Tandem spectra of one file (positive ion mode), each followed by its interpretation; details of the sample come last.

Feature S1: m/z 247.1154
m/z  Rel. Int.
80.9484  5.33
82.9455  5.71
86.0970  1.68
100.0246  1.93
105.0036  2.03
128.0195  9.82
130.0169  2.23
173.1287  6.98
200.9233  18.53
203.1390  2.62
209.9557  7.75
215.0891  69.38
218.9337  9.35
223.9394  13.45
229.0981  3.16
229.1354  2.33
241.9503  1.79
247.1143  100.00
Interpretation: Losses from the precursor: CH4O to 215.0891. Fragments with one fitting formula: 173.1287 C8H17N2O2+. No formula scored well. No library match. It comes off at 0.7 min.

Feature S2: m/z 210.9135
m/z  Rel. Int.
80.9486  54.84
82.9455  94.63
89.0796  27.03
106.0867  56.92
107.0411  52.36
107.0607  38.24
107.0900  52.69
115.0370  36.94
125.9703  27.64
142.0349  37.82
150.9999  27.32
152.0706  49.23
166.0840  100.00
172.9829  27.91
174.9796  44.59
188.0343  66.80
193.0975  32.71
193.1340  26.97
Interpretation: No formula scored well. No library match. It comes off at 0.6 min.

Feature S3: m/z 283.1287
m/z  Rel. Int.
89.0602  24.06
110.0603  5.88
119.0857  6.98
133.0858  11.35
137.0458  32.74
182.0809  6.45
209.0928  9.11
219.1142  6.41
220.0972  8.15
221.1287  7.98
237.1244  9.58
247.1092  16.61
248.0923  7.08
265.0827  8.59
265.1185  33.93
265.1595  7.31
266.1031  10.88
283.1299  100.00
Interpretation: Ion formula probably C13H19N2O5+. Confidence 0.59. It comes off at 1.4 min.
Peaks:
  89.0602 = C4H9O2+
  110.0603 = C6H8NO+
  119.0857 = C9H11+
  133.0858 = C6H13O3+
  182.0809 = C9H12NO3+
  209.0928 = C10H13N2O3+ (loss of C3H6O2)
  219.1142 = C12H15N2O2+ (loss of CH2O2 + H2O)
  220.0972 = C12H14NO3+ (loss of CH5NO2)
  221.1287 = C12H17N2O2+ (loss of CH2O3)
  237.1244 = C12H17N2O3+ (loss of CH2O2)
  247.1092 = C13H15N2O3+ (loss of 2 H2O)
  248.0923 = C13H14NO4+ (loss of H2O + NH3)
  265.1185 = C13H17N2O4+ (loss of H2O)
  266.1031 = C13H16NO5+ (loss of NH3)
  283.1299 = C13H19N2O5+ (precursor)

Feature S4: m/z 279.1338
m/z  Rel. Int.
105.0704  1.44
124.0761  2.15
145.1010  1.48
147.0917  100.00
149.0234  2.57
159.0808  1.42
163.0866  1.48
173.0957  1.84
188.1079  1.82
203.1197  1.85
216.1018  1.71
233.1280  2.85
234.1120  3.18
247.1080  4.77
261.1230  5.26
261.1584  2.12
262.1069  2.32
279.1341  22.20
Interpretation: [M+H]+ of C14H18N2O4, probably alpha-ribazole, Cc1cc2ncn(C3OC(CO)C(O)C3O)c2cc1C. Likely class: Nucleoside and nucleotide analogues. Confidence 0.80. It comes off at 3.3 min.
Ranked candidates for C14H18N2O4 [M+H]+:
  alpha-ribazole, Cc1cc2ncn(C3OC(CO)C(O)C3O)c2cc1C, p=0.80
  none of these, p=0.20
Peaks:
  147.0917 = C9H11N2+ from *n1cnc2cc(C)c(C)cc21
  247.1080 = C13H15N2O3+ (loss of CH4O)
  261.1230 = C14H17N2O3+ (loss of H2O)
  279.1341 = C14H19N2O4+ (precursor)

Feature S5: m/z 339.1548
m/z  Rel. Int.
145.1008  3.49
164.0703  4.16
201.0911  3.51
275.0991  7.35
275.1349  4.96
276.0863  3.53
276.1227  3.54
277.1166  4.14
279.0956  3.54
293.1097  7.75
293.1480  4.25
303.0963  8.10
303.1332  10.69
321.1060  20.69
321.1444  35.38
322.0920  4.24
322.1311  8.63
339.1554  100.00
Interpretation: Composition C16H23N2O6+; not identified further. It comes off at 2.1 min.

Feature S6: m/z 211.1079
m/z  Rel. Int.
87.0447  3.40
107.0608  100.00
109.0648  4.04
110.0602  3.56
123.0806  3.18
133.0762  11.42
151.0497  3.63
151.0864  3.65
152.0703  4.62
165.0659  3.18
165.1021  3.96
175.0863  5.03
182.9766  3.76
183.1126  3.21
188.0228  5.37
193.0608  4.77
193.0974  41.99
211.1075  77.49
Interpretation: Ion formula probably C10H15N2O3+. Confidence 0.65. It comes off at 0.9 min.
Peaks:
  107.0608 = C6H7N2+
  133.0762 = C8H9N2+ (loss of C2H6O3)
  152.0703 = C8H10NO2+ (loss of C2H5NO)
  175.0863 = C10H11N2O+ (loss of 2 H2O)
  193.0974 = C10H13N2O2+ (loss of H2O)
  211.1075 = C10H15N2O3+ (precursor)

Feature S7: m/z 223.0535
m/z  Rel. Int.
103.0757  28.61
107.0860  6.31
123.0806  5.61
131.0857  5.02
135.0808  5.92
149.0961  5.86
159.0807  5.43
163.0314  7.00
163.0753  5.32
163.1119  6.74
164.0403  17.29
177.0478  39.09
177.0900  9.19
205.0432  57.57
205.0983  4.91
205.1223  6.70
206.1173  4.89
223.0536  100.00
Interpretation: Ion formula probably C10H11N2O2S+. Confidence 0.58. It comes off at 3.6 min.
Peaks:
  107.0860 = C8H11+
  123.0806 = C8H11O+ (loss of C2N2OS)
  131.0857 = C10H11+ (loss of N2O2S)
  135.0808 = C9H11O+ (loss of CN2OS)
  163.0753 = C10H11O2+ (loss of N2S)
  164.0403 = C8H8N2S+•
  177.0478 = C9H9N2S+ (loss of CH2O2)
  205.0432 = C10H9N2OS+ (loss of H2O)
  223.0536 = C10H11N2O2S+ (precursor)

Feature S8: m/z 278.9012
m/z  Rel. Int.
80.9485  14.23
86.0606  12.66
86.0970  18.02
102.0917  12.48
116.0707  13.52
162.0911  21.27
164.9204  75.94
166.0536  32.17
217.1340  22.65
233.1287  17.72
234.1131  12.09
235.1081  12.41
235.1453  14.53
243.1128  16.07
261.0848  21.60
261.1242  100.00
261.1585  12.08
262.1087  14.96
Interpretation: No formula scored well. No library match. It comes off at 0.6 min.

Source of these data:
Source given for the study: environmental samples
MS platform: Q Exactive
Sample: material: seawater dissolved organic matter; setting: reef; method: C18 reverse phase, Q Exactive; depth (m): 10; extract: solid phase extraction (PPL), methanol elution
Title: DOM samples from Aruba 2019
Keywords: dissolved organic matter
Accession: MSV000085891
